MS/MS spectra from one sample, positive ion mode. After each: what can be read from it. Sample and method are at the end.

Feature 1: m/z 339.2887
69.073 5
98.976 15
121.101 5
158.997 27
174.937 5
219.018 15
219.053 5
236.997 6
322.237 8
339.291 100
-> The ion is C21H39O3+. Another ion of the same compound would help confirm this. Retention 174 s.

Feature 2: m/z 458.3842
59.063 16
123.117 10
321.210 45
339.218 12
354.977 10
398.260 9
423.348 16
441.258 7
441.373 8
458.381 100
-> Precursor loses H2O + NH3 to 423.348. By mass alone: 123.117 C9H15+. Retention 180 s.

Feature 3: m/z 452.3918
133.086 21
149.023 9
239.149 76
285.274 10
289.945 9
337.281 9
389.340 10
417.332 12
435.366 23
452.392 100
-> Precursor loses NH3 to 435.366. Retention 182 s.

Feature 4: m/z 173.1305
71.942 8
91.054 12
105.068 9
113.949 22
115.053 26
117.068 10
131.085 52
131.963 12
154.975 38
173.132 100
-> Precursor loses C3H6 to 131.085, C4H8 to 117.068, C5H8 to 105.068. By mass alone: 131.085 C10H11+. Retention 186 s.

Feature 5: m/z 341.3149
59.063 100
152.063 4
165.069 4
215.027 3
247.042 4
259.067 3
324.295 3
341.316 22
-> Ion formula probably C20H41N2O2+. Another ion of the same compound would help confirm this. Some main peaks are unassigned, so the spectrum may be mixed. Retention 187 s.

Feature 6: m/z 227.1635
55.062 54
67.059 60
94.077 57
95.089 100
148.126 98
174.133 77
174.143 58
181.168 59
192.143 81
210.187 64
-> The ion is C13H23O3+. Another ion of the same compound would help confirm this. Some main peaks are unassigned, so the spectrum may be mixed. Retention 201 s.

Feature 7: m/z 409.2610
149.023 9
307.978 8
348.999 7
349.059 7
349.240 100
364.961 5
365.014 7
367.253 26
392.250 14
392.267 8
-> Precursor loses C2H2O to 367.253, C2H4O2 to 349.240. Retention 208 s.

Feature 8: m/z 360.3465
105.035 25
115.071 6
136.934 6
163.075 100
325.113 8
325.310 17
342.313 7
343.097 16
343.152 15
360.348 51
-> Ion formula probably C21H46NO3+. Retention 218 s.

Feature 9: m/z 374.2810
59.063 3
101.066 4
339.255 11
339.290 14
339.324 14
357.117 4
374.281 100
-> The ion is C22H41KNO+. Another ion of the same compound would help confirm this. Retention 235 s.

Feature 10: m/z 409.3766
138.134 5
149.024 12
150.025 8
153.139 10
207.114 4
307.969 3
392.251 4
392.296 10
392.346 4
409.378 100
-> By mass alone: 153.139 C9H17N2+. Retention 235 s.

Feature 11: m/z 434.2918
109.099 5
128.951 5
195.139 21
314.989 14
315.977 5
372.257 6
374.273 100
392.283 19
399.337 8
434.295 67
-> Precursor loses C2H2O to 392.283, C2H4O2 to 374.273. Tentative formulas, best first: C22H44NO5S+ (score 0.18, explains 59%). Retention 236 s.

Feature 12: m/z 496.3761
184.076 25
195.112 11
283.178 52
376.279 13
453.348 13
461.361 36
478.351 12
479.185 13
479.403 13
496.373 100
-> Ion C25H55NO6P+, likely [M+H]+ of C25H54NO6P; structure open. Retention 236 s.

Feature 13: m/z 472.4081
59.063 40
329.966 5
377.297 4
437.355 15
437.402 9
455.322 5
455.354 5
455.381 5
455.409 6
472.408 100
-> Precursor loses NH3 to 455.381. Retention 238 s.

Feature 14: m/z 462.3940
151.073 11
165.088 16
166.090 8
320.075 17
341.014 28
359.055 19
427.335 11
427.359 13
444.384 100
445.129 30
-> The ion is C29H52NO3+. Retention 245 s.

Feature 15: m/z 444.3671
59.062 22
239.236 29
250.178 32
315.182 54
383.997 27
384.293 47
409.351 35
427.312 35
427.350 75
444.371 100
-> No confident match or formula. Retention 264 s.

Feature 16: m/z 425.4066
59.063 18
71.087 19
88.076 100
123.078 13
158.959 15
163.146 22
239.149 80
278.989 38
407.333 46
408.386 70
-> By mass alone: 88.076 C4H10NO+. Retention 271 s.

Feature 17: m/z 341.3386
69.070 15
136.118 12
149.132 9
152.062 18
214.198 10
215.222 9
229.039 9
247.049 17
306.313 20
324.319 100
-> By mass alone: 69.070 C5H9+. Retention 273 s.

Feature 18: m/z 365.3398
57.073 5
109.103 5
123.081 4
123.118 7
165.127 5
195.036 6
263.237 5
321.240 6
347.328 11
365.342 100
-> By mass alone: 123.081 C8H11O+. Retention 279 s.

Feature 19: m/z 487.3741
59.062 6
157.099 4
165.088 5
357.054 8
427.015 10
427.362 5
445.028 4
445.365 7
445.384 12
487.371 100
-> Precursor loses C2H2O to 445.365. Retention 295 s.

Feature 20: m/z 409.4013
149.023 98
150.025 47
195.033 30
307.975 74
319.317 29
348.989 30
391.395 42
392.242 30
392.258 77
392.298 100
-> Unassigned. Retention 296 s.

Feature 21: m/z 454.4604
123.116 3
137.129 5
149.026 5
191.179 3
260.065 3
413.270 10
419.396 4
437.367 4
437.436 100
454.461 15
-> Ion formula probably C29H60NO2+. (p = 0.80). Retention 301 s.
Possible structures for C29H56O2 [M+NH4]+ (probability): undecyl octadec-9-enoate, CCCCCCCCC=CCCCCCCCC(=O)OCCCCCCCCCCC: 0.08 | 12,14-Nonacosanedione, CCCCCCCCCCCCCCCC(=O)CC(=O)CCCCCCCCCCC: 0.05 | 14,16-Nonacosanedione, CCCCCCCCCCCCCC(=O)CC(=O)CCCCCCCCCCCCC: 0.04 | 2,3-dibutylhenicos-12-enoic acid, CCCCCCCCC=CCCCCCCCCC(CCCC)C(CCCC)C(=O)O: 0.04 | 2-undecylpentadecyl prop-2-enoate, C=CC(=O)OCC(CCCCCCCCCCC)CCCCCCCCCCCCC: 0.03 | none of these: 0.76
Peak formulas, by exact mass: m/z 437.436 C29H57O2+ (loss of NH3) | m/z 454.461 C29H60NO2+ precursor

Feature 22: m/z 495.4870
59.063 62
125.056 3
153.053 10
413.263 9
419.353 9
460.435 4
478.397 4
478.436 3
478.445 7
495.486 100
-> Ion formula probably C31H63N2O2+. Another ion of the same compound would help confirm this. Retention 302 s.

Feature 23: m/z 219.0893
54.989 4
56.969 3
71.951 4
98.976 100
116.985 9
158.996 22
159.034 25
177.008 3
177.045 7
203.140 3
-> Reads as metal adduct ion. (p = 0.71). Retention 309 s.

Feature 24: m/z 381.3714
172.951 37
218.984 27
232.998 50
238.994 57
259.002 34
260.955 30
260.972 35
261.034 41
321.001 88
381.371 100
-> Unassigned. Retention 309 s.

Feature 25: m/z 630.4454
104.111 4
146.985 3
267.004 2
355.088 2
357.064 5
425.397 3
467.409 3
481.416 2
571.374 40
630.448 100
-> Ion C32H66NNaO7P+, likely [M+Na]+ of C32H66NO7P; structure open. Class: Glycerophospholipids. (p = 0.92). Retention 310 s.
Peak formulas, by exact mass: m/z 146.985 C4H4O4P+ | m/z 571.374 C29H57NaO7P+ (loss of C3H9N) | m/z 630.448 C32H66NNaO7P+ precursor

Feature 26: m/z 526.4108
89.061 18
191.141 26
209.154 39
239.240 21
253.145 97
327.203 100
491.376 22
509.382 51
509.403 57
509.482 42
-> Precursor loses H2O + NH3 to 491.376. By mass alone: 89.061 C4H9O2+. Possible markers: 89.061 (polyethylene glycol unit). Retention 322 s.

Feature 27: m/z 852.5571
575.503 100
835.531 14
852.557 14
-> Ion C43H83NO13P+, likely [M+NH4]+ of C43H79O13P; structure open. (p = 0.97). Retention 326 s.
Peak formulas, by exact mass: m/z 575.503 C37H67O4+ | m/z 835.531 C43H80O13P+ (loss of NH3) | m/z 852.557 C43H83NO13P+ precursor

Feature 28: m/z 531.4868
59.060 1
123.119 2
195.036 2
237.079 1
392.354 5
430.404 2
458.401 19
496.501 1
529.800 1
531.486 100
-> Tentative formulas, best first: C34H63N2O2+ (score 0.76, explains 68%). If right, neutral C34H62N2O2, [M+H]+. Assuming C34H63N2O2+: assigned ions: 458.401 C30H52NO2+, 430.404 C29H52NO+, 392.354 C25H46NO2+, 59.060 C2H7N2+. Retention 328 s.

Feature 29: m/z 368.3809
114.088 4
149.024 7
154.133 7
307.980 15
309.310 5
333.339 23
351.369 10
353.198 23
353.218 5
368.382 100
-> Precursor loses C3H9N to 309.310. Retention 329 s.

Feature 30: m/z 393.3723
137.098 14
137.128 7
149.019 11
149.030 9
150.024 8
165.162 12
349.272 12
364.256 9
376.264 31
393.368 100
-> No annotation. Retention 329 s.

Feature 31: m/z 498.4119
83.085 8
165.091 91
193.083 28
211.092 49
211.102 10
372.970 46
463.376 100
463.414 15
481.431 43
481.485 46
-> Precursor loses H2O + NH3 to 463.376. By mass alone: 83.085 C6H11+. Retention 342 s.

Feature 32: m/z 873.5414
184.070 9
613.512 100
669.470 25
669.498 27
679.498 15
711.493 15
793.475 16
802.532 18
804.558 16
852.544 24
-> Tentatively the lipid PI 37:4 (C46H81O13P, [M+H]+). A better scan would help confirm this. (p = 0.65). Retention 346 s.
Peak formulas, by exact mass: m/z 669.470 C34H70O10P+ | m/z 669.498 C38H69O9+ | m/z 802.532 C43H79O11P+•

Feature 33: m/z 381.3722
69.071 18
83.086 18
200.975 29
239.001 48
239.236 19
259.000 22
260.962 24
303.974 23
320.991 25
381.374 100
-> By mass alone: 83.086 C6H11+. Retention 360 s.

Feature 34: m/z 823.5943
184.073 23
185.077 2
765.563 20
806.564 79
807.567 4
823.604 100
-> Ion formula probably C46H84N2O8P+. Another ion of the same compound would help confirm this. Retention 367 s.

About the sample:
Source: Mus musculus
Run details: health: control; material: Plasma; method: positive ion mode; genotype: db/m control
Data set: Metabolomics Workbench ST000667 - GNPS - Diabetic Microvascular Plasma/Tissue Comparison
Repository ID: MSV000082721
